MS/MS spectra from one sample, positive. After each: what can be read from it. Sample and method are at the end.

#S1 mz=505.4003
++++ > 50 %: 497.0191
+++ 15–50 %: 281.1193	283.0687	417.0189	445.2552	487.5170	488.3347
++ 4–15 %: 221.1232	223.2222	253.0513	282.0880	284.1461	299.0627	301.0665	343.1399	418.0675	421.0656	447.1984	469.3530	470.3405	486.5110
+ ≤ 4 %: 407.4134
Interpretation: Best ion formula, uncertain: C30H53N2O4+. This scan alone may not settle the call. Much of the strong signal is not assigned to this ion. It comes off at 1476 s.

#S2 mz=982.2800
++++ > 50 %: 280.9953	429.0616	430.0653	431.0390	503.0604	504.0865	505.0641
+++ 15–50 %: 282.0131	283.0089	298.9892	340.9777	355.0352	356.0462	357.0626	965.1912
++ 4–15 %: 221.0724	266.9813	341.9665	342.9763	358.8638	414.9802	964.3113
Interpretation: Likely siloxane background ion. This scan alone may not settle the call. It comes off at 1471 s.

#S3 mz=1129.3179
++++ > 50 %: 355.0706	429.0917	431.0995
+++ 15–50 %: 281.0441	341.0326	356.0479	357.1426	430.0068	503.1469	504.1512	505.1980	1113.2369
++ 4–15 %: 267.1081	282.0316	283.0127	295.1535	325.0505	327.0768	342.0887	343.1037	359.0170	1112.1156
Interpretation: Likely siloxane background ion. This scan alone may not settle the call. It comes off at 1528 s.

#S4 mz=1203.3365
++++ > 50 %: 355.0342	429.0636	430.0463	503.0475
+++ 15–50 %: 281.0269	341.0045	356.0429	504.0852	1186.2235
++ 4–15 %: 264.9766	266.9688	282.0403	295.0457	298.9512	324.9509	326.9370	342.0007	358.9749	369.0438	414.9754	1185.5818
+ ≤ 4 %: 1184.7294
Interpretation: Likely siloxane background ion. This scan alone may not settle the call. It comes off at 1542 s.

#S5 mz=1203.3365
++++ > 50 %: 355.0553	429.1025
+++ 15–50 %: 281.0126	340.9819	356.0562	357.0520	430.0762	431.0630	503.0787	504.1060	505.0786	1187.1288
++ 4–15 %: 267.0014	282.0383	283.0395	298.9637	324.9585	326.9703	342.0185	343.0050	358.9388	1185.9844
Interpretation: Likely siloxane background ion. This scan alone may not settle the call. It comes off at 1542 s.

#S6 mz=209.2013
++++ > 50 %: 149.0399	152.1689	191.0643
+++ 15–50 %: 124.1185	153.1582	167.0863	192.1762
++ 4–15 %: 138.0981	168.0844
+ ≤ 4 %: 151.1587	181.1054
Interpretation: Best ion formula, uncertain: C13H25N2+. This scan alone may not settle the call. It comes off at 1493 s.

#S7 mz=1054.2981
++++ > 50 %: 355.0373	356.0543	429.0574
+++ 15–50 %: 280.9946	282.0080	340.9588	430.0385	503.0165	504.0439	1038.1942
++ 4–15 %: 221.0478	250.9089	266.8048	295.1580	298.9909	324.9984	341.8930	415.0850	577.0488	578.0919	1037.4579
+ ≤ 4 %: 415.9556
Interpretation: Likely siloxane background ion. This scan alone may not settle the call. It comes off at 1497 s.

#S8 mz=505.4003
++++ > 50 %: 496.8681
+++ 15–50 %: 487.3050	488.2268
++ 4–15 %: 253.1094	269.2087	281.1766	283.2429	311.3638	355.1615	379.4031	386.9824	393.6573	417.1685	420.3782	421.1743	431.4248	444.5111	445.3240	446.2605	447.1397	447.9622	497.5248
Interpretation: Best ion formula, uncertain: C30H53N2O4+. This scan alone may not settle the call. It comes off at 1490 s.

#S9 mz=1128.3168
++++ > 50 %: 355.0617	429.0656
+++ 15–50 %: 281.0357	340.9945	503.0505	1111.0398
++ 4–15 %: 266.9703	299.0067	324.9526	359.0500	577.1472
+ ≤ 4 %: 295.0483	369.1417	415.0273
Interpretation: Likely siloxane background ion. This scan alone may not settle the call. It comes off at 1522 s.

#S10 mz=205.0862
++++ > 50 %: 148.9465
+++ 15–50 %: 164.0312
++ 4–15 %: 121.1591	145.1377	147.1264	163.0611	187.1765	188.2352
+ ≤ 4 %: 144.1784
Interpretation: Best ion formula, uncertain: C12H13O3+. This scan alone may not settle the call. Much of the strong signal is not assigned to this ion. It comes off at 1518 s.

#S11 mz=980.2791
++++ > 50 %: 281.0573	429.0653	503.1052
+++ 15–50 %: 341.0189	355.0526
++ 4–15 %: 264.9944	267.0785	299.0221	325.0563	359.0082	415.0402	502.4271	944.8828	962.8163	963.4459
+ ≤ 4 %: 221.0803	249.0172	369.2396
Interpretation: Likely siloxane background ion. This scan alone may not settle the call. It comes off at 1480 s.

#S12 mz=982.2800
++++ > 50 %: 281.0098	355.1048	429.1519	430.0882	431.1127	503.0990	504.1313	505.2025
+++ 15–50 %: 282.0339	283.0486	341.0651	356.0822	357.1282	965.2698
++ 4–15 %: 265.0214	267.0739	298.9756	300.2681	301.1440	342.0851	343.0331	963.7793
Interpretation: Likely siloxane background ion. This scan alone may not settle the call. It comes off at 1480 s.

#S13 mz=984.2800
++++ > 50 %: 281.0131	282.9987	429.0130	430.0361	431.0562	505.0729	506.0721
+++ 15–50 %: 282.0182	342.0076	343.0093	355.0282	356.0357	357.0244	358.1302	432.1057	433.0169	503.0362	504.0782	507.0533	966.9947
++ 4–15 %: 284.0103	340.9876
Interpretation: Likely siloxane background ion. This scan alone may not settle the call. It comes off at 1474 s.

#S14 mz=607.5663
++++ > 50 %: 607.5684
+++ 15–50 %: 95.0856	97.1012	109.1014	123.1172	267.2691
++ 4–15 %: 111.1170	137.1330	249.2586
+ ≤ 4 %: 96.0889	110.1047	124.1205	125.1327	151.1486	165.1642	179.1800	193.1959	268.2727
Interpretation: Composition C39H75O4+; not identified further. Class: Glycerolipids. It comes off at 1491 s.

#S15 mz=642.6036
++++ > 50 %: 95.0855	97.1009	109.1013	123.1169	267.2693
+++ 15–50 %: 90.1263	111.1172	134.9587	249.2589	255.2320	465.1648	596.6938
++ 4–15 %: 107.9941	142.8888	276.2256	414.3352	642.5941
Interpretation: C39H80NO5+; most likely C39H76O5 as [M+NH4]+. No structure assigned. Class: Glycerolipids. It comes off at 1493 s.

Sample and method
Organism or sample type: Homo sapiens
Acquired on: LTQ Velos ETD
This injection: material: cerebrospinal fluid; clinical group: reference population, no known metabolic disease; method: LC-MS/MS lipidomics, positive mode
Title: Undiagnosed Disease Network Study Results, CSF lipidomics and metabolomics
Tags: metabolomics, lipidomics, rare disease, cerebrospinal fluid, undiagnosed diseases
